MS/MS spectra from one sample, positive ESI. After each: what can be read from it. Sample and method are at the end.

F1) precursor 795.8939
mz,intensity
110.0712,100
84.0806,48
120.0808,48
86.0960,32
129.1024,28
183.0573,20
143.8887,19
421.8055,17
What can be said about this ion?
By mass alone: 129.1024 C6H13N2O+, 120.0808 C8H10N+, 110.0712 C5H8N3+, 86.0960 C5H12N+, 84.0806 C5H10N+. Retention 15.3 min. CE 50.

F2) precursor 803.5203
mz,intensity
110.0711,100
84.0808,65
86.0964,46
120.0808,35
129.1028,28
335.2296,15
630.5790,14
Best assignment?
By mass alone: 120.0808 C8H10N+, 110.0711 C5H8N3+, 86.0964 C5H12N+, 84.0808 C5H10N+. Retention 15.5 min. CE 50.

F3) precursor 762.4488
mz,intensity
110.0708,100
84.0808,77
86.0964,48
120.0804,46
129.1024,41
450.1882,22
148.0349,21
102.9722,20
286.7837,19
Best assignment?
By mass alone: 129.1024 C6H13N2O+, 120.0804 C8H10N+, 110.0708 C5H8N3+, 86.0964 C5H12N+, 84.0808 C5H10N+. The spectrum may be mixed. Retention 15.6 min. CE 50.

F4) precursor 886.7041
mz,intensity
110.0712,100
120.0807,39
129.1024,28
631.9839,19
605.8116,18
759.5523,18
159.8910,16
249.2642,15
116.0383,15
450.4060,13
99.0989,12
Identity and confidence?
By mass alone: 129.1024 C6H13N2O+, 120.0807 C8H10N+, 110.0712 C5H8N3+. The spectrum may be mixed. Retention 15.8 min. CE 50.

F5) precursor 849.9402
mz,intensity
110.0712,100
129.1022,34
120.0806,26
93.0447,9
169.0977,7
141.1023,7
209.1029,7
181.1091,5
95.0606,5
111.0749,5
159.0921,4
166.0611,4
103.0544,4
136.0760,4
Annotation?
By mass alone: 141.1023 C7H13N2O+, 129.1022 C6H13N2O+, 120.0806 C8H10N+, 110.0712 C5H8N3+, 95.0606 C5H7N2+, 93.0447 C5H5N2+. The spectrum may be mixed. Retention 16.0 min. CE 50.

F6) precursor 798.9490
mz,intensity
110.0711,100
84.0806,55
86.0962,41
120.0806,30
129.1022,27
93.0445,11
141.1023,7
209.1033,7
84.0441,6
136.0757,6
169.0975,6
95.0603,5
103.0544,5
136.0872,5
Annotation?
By mass alone: 141.1023 C7H13N2O+, 136.0757 C8H10NO+, 129.1022 C6H13N2O+, 120.0806 C8H10N+, 110.0711 C5H8N3+, 103.0544 C8H7+, 95.0603 C5H7N2+, 93.0445 C5H5N2+, 86.0962 C5H12N+, 84.0806 C5H10N+, 84.0441 C4H6NO+. The spectrum may be mixed. Retention 16.2 min. CE 50.

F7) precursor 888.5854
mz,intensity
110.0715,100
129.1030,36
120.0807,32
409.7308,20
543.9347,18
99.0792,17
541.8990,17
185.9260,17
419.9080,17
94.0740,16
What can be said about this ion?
By mass alone: 120.0807 C8H10N+, 110.0715 C5H8N3+. Retention 16.3 min. CE 50.

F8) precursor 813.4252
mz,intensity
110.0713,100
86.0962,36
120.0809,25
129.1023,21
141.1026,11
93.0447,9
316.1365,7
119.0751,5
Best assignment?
By mass alone: 129.1023 C6H13N2O+, 120.0809 C8H10N+, 110.0713 C5H8N3+, 93.0447 C5H5N2+, 86.0962 C5H12N+. Retention 16.4 min. CE 50.

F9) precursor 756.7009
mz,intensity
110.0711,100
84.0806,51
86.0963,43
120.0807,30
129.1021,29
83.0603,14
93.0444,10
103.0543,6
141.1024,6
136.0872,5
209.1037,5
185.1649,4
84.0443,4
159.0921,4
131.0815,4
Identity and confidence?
By mass alone: 141.1024 C7H13N2O+, 129.1021 C6H13N2O+, 120.0807 C8H10N+, 110.0711 C5H8N3+, 103.0543 C8H7+, 93.0444 C5H5N2+, 86.0963 C5H12N+, 84.0806 C5H10N+, 83.0603 C4H7N2+. The spectrum may be mixed. Retention 16.5 min. CE 50.

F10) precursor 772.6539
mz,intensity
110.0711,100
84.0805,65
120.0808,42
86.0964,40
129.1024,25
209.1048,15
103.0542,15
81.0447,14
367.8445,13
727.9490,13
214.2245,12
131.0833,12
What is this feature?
By mass alone: 129.1024 C6H13N2O+, 120.0808 C8H10N+, 110.0711 C5H8N3+, 103.0542 C8H7+, 86.0964 C5H12N+, 84.0805 C5H10N+, 81.0447 C4H5N2+. The spectrum may be mixed. Retention 16.7 min. CE 50.

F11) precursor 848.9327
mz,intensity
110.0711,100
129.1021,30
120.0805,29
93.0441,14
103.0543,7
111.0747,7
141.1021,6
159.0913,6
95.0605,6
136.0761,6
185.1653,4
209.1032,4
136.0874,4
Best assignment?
By mass alone: 159.0913 C10H11N2+, 141.1021 C7H13N2O+, 129.1021 C6H13N2O+, 120.0805 C8H10N+, 110.0711 C5H8N3+, 103.0543 C8H7+, 95.0605 C5H7N2+. Retention 16.7 min. CE 50.

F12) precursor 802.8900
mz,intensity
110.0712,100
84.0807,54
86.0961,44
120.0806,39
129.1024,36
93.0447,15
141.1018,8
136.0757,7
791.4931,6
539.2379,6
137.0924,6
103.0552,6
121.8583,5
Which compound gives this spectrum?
By mass alone: 141.1018 C7H13N2O+, 136.0757 C8H10NO+, 129.1024 C6H13N2O+, 120.0806 C8H10N+, 110.0712 C5H8N3+, 93.0447 C5H5N2+, 86.0961 C5H12N+, 84.0807 C5H10N+. The spectrum may be mixed. Retention 16.7 min. CE 50.

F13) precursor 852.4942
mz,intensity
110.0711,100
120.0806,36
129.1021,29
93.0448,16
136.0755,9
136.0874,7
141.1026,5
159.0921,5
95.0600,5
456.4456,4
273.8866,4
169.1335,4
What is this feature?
By mass alone: 136.0755 C8H10NO+, 129.1021 C6H13N2O+, 120.0806 C8H10N+, 110.0711 C5H8N3+, 93.0448 C5H5N2+. Retention 16.7 min. CE 50.

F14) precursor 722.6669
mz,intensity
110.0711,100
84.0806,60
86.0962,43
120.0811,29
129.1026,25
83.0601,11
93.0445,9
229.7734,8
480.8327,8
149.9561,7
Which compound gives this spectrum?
By mass alone: 129.1026 C6H13N2O+, 120.0811 C8H10N+, 110.0711 C5H8N3+, 93.0445 C5H5N2+, 86.0962 C5H12N+, 84.0806 C5H10N+, 83.0601 C4H7N2+. The spectrum may be mixed. Retention 16.7 min. CE 50.

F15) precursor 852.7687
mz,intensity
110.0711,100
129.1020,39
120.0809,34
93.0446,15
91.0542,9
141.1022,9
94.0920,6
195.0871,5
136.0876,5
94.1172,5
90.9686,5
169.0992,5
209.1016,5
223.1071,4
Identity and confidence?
By mass alone: 141.1022 C7H13N2O+, 129.1020 C6H13N2O+, 120.0809 C8H10N+, 110.0711 C5H8N3+, 93.0446 C5H5N2+, 91.0542 C7H7+. The spectrum may be mixed. Retention 16.8 min. CE 50.

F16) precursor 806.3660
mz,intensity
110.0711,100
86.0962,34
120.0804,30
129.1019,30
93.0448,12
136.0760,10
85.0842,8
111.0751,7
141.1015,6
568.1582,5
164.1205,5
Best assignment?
By mass alone: 136.0760 C8H10NO+, 129.1019 C6H13N2O+, 120.0804 C8H10N+, 110.0711 C5H8N3+, 93.0448 C5H5N2+, 86.0962 C5H12N+. Retention 16.8 min. CE 50.

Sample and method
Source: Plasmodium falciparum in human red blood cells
Mass spectrometer: Thermo Orbitrap Exploris 240
Strain: PfD7-GFP
Material: red blood cells
Time: 12 h
Treatment: vehicle (DMSO)
Health: infected
Sample: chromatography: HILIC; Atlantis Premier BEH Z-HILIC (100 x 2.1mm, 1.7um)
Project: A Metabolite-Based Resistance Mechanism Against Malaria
